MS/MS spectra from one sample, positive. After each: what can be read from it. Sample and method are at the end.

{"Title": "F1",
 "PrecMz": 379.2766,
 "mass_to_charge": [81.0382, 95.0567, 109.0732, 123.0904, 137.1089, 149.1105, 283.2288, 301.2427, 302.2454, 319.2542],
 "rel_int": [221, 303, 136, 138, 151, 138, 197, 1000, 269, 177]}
Precursor loses C2H4O2 to 319.2542. Elutes at 5.8 min.

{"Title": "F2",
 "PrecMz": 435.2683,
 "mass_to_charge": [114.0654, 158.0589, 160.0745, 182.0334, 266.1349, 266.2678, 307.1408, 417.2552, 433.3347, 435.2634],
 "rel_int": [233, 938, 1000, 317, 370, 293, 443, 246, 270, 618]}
Precursor loses H2O to 417.2552. Low-mass fragments fit 114.0654 C4H8N3O+. Elutes at 6.0 min.

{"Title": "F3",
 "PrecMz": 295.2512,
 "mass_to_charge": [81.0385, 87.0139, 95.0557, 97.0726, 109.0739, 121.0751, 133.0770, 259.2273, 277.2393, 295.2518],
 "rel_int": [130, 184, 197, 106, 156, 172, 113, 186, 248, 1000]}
Precursor loses H2O to 277.2393. Elutes at 6.0 min.

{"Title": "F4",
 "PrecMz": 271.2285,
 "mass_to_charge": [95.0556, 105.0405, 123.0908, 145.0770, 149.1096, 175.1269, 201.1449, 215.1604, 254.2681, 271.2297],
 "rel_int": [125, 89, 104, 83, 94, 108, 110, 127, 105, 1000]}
No confident match or formula. Elutes at 5.8 min.

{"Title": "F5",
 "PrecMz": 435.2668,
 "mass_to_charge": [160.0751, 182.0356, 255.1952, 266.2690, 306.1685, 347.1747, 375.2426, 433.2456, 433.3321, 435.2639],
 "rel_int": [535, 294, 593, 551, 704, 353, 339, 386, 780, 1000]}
Precursor loses C2H4O2 to 375.2426. Elutes at 5.9 min.

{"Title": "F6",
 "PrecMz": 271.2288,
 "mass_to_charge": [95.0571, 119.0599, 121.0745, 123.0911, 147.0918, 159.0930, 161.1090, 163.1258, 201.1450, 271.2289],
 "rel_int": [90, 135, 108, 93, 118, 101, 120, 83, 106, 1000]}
Unassigned. Elutes at 5.8 min.

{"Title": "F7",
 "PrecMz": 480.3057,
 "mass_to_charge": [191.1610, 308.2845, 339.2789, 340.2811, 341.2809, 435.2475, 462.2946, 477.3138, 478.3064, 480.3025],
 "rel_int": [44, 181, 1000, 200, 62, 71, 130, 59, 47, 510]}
Precursor loses H2O to 462.2946. Ranked ion formulas (unconfirmed): C23H43N3NaO6+ (score 0.12, explains 56%). Elutes at 5.9 min.

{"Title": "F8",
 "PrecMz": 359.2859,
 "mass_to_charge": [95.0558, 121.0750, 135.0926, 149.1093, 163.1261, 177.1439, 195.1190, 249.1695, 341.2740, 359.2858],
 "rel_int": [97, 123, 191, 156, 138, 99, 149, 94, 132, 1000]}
Precursor loses H2O to 341.2740. Elutes at 6.0 min.

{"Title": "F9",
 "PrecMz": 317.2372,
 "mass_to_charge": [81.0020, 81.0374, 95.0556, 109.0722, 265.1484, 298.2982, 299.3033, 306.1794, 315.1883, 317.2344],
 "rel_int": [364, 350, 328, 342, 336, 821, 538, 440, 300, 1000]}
Unassigned. Elutes at 6.0 min.

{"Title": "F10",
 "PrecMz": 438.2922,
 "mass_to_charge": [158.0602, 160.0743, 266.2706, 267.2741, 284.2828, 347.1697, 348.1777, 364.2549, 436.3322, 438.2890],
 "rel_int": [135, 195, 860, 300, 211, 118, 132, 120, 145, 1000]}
Not annotated. Elutes at 5.9 min.

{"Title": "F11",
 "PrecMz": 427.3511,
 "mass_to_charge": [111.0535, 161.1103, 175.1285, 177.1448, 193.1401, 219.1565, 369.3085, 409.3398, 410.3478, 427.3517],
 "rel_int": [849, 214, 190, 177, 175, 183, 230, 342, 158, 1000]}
Precursor loses H2O to 409.3398. Elutes at 5.9 min.

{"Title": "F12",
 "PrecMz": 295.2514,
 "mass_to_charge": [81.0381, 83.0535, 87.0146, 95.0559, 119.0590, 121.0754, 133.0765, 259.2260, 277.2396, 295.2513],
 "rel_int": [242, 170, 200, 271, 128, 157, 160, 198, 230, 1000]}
Precursor loses H2O to 277.2396. Elutes at 6.0 min.

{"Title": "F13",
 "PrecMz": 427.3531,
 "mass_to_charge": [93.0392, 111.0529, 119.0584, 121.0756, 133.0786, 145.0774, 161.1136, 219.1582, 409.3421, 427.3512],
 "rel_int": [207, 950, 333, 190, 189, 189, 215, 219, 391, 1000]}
Precursor loses H2O to 409.3421. Low-mass fragments fit 121.0756 C7H9N2+. Elutes at 6.0 min.

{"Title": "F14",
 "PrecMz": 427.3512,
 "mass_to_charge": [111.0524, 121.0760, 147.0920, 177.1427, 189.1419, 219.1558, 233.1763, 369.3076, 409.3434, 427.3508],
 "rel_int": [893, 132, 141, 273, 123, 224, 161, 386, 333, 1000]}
Low-mass fragments fit 147.0920 C9H11N2+, 121.0760 C7H9N2+. Elutes at 5.9 min.

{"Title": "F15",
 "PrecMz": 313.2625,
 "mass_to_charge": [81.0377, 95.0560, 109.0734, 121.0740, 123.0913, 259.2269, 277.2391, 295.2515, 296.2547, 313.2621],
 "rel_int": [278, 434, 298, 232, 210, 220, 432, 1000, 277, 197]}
Precursor loses H2O to 295.2515, 2 H2O to 277.2391. Low-mass fragments fit 123.0913 C7H11N2+. Elutes at 6.0 min.

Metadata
Organism or sample type: Homo sapiens
Mass spectrometer: maXis
Run details: treatment: storage in 100% ethanol; material: feces on swab
Title: 20200205 FecalKit LCMS Evaluation
